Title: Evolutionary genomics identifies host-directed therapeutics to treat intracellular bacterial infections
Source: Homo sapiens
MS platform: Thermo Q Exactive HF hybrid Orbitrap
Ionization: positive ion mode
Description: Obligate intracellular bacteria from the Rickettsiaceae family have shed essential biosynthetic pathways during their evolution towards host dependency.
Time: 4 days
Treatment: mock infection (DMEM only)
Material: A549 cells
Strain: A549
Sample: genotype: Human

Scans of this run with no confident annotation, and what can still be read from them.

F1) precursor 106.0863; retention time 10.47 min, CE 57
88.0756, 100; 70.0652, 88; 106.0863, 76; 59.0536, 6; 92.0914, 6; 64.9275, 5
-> Likely Diethanolamine, OCCNCCO (C4H11NO2, [M+H]+). Likely class: Organonitrogen compounds. (p = 0.87).
Peaks:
m/z 70.0652 C4H8N+
m/z 88.0756 C4H10NO+
m/z 106.0863 C4H12NO2+ (precursor)
Chance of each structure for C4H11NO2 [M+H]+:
0.87 Diethanolamine, OCCNCCO
0.13 other

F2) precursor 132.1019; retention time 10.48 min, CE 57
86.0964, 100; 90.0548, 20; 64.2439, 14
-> Ion C6H14NO2+, likely [M+H]+ of C6H13NO2; structure open. Likely class: Carboxylic acids and derivatives. (p = 0.99).
Peaks:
m/z 86.0964 C5H12N+
m/z 90.0548 C3H8NO2+
Chance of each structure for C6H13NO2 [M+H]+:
0.50 Leucine, CC(C)CC(N)C(=O)O
0.04 2-(propylamino)propanoic acid, CCCNC(C)C(=O)O
0.04 2-(propan-2-ylamino)propanoic acid, CC(C)NC(C)C(=O)O
0.42 other

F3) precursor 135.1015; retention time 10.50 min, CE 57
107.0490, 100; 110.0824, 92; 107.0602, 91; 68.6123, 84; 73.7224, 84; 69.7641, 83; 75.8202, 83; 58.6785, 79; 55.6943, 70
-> Tentative composition C6H15O3+. Some main peaks are unassigned, so the spectrum may be mixed.

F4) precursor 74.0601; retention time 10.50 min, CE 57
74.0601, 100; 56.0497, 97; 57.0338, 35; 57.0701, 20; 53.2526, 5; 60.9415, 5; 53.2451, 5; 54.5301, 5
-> Tentatively Aminoacetone, CC(=O)CN (C3H7NO, [M+H]+). (p = 0.52) The spectrum may be mixed.
Peaks:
m/z 56.0497 C3H6N+
m/z 57.0338 C3H5O+
m/z 74.0601 C3H8NO+ (precursor)
Chance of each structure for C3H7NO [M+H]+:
0.52 Aminoacetone, CC(=O)CN
0.48 other

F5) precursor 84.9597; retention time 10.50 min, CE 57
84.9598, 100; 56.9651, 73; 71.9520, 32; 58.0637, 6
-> Reads as inorganic or metal-containing ion. This scan alone may not settle the call. (p = 0.78)

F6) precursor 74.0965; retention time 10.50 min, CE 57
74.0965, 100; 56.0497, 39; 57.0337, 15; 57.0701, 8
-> Tentative composition C4H12N+.

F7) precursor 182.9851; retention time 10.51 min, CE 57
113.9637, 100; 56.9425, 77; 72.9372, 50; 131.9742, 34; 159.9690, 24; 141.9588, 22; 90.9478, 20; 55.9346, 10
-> Reads as inorganic or metal-containing ion. (p = 0.80)

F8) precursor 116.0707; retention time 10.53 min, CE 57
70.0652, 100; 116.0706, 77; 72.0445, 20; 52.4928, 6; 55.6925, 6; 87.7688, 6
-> Ion C5H10NO2+, likely [M+H]+ of C5H9NO2; structure open. Likely class: Carboxylic acids and derivatives. This scan alone may not settle the call. (p = 0.81).
Peaks:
m/z 70.0652 C4H8N+
m/z 72.0445 C3H6NO+
m/z 116.0706 C5H10NO2+ (precursor)
Chance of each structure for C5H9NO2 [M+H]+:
0.29 Proline, O=C(O)C1CCCN1
0.71 other

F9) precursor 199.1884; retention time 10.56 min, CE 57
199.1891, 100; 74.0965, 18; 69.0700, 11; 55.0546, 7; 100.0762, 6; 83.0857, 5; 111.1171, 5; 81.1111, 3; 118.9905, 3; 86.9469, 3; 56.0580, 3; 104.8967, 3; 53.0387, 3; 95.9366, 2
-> Tentative composition C12H24NO+. What was isolated is the M+1 isotope of that ion. (p = 0.70)

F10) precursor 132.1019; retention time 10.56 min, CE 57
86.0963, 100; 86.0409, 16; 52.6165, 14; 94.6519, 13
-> Ion C6H14NO2+, likely [M+H]+ of C6H13NO2; structure open. Likely class: Carboxylic acids and derivatives. This scan alone may not settle the call. (p = 0.93).
Peaks:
m/z 86.0963 C5H12N+
Chance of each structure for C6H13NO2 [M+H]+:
0.45 Leucine, CC(C)CC(N)C(=O)O
0.04 2-(propylamino)propanoic acid, CCCNC(C)C(=O)O
0.03 2-(propan-2-ylamino)propanoic acid, CC(C)NC(C)C(=O)O
0.48 other

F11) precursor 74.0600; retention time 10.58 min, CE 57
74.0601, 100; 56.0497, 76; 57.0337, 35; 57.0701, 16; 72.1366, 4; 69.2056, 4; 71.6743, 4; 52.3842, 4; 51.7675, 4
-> Tentatively Aminoacetone, CC(=O)CN (C3H7NO, [M+H]+). (p = 0.52) The spectrum may be mixed.
Peaks:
m/z 56.0497 C3H6N+
m/z 57.0337 C3H5O+
m/z 74.0601 C3H8NO+ (precursor)
Chance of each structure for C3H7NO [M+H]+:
0.52 Aminoacetone, CC(=O)CN
0.48 other

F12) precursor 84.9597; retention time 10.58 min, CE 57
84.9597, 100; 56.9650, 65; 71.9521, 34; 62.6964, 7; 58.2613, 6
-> Reads as inorganic or metal-containing ion. This scan alone may not settle the call. (p = 0.78)

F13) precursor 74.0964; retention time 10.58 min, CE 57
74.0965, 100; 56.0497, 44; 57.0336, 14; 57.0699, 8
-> Tentative composition C4H12N+.

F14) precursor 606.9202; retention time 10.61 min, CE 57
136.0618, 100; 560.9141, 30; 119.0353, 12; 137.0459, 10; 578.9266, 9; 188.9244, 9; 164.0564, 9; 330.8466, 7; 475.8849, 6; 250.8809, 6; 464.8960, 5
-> Mass differences fit CH2O2 to 560.9141. Low-mass fragments fit 164.0564 C6H6N5O+, 137.0459 C5H5N4O+, 136.0618 C5H6N5+, 119.0353 C5H3N4+. Formula: undetermined. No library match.

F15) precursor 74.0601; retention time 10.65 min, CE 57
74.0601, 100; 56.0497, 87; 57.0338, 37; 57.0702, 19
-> Tentatively Aminoacetone, CC(=O)CN (C3H7NO, [M+H]+). (p = 0.52) The spectrum may be mixed.
Peaks:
m/z 56.0497 C3H6N+
m/z 57.0338 C3H5O+
m/z 74.0601 C3H8NO+ (precursor)
Chance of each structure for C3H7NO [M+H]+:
0.52 Aminoacetone, CC(=O)CN
0.48 other

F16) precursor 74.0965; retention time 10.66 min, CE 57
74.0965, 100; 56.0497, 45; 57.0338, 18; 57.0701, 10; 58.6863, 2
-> Tentative composition C4H12N+.
